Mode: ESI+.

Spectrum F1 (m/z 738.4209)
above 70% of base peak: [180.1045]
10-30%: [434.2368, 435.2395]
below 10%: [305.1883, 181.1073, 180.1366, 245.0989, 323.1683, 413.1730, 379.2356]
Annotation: Ion formula probably C43H56N5O6+. Much of the strong signal is not assigned to this ion. RT 404 s.

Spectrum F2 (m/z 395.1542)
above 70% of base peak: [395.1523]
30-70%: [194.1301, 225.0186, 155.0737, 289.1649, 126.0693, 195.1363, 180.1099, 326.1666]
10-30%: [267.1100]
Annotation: Unassigned. RT 412 s.

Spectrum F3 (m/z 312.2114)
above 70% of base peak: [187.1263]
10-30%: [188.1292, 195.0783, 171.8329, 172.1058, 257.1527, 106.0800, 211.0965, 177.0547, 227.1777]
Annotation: Unassigned. RT 433 s.

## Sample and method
The study covers: Homo sapiens, Rattus norvegicus
Acquired on: maXis
Preparation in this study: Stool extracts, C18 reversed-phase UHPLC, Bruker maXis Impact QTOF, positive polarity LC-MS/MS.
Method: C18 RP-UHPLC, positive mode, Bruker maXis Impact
Material: stool
Title: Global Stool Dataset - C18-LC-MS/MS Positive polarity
